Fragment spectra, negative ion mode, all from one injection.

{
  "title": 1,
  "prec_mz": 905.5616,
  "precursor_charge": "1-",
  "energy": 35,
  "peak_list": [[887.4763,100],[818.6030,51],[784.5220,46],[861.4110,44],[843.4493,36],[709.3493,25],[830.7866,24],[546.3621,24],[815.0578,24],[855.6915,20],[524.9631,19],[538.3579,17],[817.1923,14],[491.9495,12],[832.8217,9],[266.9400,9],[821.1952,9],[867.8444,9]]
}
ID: Tentative composition C42H87N2O14P2-. This ion alone may not settle the call. Some main peaks are unassigned, so the spectrum may be mixed. Eluted at 5045 s.

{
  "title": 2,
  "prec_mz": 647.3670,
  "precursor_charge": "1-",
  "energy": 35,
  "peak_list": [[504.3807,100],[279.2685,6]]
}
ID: Ranked ion formulas (unconfirmed): C32H55O13-, score 0.12. Eluted at 5071 s.

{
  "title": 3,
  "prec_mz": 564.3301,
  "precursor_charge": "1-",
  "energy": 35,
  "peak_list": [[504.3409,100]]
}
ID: Tentative composition C27H51NO9P-. This scan alone may not settle the call. Some main peaks are unassigned, so the spectrum may be mixed. Eluted at 5129 s.

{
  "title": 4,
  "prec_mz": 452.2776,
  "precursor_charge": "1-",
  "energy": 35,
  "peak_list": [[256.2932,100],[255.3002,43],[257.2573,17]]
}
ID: Tentative composition C21H43NO7P-. This scan alone may not settle the call. Some main peaks are unassigned, so the spectrum may be mixed. Eluted at 5054 s.

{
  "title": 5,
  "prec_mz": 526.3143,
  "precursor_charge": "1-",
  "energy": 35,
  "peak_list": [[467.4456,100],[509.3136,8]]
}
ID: Tentative composition C24H49NO9P-. This scan alone may not settle the call. Some main peaks are unassigned, so the spectrum may be mixed. Eluted at 5035 s.

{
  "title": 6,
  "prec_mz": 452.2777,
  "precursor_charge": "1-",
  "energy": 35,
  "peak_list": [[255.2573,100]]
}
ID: Tentative composition C21H43NO7P-. Eluted at 5037 s.

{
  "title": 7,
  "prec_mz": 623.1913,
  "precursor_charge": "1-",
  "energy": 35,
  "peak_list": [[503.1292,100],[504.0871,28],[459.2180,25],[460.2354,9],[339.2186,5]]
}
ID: Tentative composition C36H31O10-. This scan alone may not settle the call. Eluted at 5056 s.
Peaks: 504.0871 C30H16O8-•; 503.1292 C35H19O4-

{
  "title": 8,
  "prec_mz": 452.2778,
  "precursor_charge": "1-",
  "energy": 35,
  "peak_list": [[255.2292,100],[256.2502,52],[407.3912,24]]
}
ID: Tentatively the lipid LPE 16:0 (C21H44NO7P, [M-H]-). Eluted at 5079 s.

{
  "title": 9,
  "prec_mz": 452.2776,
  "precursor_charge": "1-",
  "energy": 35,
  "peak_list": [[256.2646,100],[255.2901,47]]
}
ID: Tentatively the lipid LPE 16:0 (C21H44NO7P, [M-H]-). This scan alone may not settle the call. Eluted at 5051 s.
Peaks: 256.2646 C16H34NO-

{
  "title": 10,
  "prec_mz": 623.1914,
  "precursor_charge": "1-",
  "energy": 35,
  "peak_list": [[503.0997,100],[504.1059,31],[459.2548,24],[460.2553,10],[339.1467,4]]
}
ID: Tentative composition C36H31O10-. Eluted at 5060 s.
Peaks: 503.0997 C27H19O10-

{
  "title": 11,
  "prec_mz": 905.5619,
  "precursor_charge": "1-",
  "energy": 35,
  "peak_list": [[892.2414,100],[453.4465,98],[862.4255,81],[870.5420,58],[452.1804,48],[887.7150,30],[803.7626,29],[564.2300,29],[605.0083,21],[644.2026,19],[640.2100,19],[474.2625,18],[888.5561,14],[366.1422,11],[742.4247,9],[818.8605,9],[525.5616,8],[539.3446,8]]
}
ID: Tentative composition C42H87N2O14P2-. This ion alone may not settle the call. Some main peaks are unassigned, so the spectrum may be mixed. Eluted at 5053 s.

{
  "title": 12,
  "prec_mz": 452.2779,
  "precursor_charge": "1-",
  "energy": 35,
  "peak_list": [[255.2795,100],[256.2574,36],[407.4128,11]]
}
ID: Tentative composition C21H43NO7P-. This scan alone may not settle the call. Eluted at 5076 s.

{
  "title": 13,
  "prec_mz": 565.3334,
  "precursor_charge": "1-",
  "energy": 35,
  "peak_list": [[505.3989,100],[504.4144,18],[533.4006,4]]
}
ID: Tentative composition C27H51NO9P-. The selected precursor is its M+1 isotope peak. Eluted at 5132 s.

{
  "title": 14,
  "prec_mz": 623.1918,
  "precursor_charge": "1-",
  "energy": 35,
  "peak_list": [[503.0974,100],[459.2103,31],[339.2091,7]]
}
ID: Tentative composition C36H31O10-. This scan alone may not settle the call. Eluted at 5053 s.
Peaks: 503.0974 C27H19O10-

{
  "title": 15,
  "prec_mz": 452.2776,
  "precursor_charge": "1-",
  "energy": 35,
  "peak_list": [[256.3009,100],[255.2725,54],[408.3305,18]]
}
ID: Tentative composition C21H43NO7P-. Eluted at 5048 s.
Peaks: 256.3009 C17H38N-

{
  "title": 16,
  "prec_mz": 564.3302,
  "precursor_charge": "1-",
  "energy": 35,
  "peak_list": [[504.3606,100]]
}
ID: Tentative composition C27H51NO9P-. This scan alone may not settle the call. Some main peaks are unassigned, so the spectrum may be mixed. Eluted at 5126 s.

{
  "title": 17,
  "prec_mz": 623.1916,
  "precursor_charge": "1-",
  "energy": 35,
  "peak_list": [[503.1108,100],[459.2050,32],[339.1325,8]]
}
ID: Tentative composition C36H31O10-. This scan alone may not settle the call. Eluted at 5050 s.

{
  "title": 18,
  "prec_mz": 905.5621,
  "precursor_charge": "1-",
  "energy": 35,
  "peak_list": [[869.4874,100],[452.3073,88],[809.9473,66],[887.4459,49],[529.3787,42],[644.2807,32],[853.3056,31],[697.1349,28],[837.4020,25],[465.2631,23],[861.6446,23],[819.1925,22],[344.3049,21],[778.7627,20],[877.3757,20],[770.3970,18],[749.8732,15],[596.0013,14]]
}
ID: Tentative composition C42H87N2O14P2-. This ion alone may not settle the call. Some main peaks are unassigned, so the spectrum may be mixed. Eluted at 5047 s.

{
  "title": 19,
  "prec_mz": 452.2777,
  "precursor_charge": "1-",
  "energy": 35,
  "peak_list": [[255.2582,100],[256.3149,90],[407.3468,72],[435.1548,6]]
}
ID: Tentative composition C21H43NO7P-. This scan alone may not settle the call. Eluted at 5038 s.

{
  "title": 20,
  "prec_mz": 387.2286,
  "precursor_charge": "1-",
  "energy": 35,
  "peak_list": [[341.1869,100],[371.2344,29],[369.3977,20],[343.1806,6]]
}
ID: Tentative composition C22H31N2O4-. Eluted at 5134 s.
Peaks: 341.1869 C20H25N2O3- (loss of C2H6O)

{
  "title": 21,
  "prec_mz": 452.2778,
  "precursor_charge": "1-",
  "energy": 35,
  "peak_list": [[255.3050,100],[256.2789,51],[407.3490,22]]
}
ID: Tentative composition C21H43NO7P-. Eluted at 5039 s.
Peaks: 255.3050 C18H39-

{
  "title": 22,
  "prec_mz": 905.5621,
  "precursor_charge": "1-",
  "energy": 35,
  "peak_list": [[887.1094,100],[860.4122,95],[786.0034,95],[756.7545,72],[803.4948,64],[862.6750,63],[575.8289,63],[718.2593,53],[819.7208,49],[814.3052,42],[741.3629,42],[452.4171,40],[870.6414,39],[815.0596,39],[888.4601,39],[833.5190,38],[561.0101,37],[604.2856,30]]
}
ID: Tentative composition C42H87N2O14P2-. This ion alone may not settle the call. Some main peaks are unassigned, so the spectrum may be mixed. Eluted at 5049 s.

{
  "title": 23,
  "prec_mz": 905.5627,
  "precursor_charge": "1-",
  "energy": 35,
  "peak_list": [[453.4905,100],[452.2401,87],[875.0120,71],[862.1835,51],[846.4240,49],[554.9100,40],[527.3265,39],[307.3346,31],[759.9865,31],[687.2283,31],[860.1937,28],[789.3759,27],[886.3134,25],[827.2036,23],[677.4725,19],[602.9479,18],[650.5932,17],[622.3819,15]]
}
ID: Tentative composition C42H87N2O14P2-. This ion alone may not settle the call. Some main peaks are unassigned, so the spectrum may be mixed. Eluted at 5050 s.

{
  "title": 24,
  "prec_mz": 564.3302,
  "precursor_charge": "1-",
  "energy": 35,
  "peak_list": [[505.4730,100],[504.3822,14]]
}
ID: Tentative composition C27H51NO9P-. This scan alone may not settle the call. Some main peaks are unassigned, so the spectrum may be mixed. Eluted at 5127 s.

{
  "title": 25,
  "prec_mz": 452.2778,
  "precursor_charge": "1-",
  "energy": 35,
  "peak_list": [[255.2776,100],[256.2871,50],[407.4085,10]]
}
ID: Tentative composition C21H43NO7P-. This scan alone may not settle the call. Eluted at 5073 s.

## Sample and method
Listed for the study as a whole: Petroselinum crispum, blank sample
Instrument: LTQ-FT (Thermo Fisher Scientific)
This injection: treatment: cultivation shelf grown; organism: Petroselinum crispum; cultivar: Paramount
Data set: LC-MS analysis of parsley
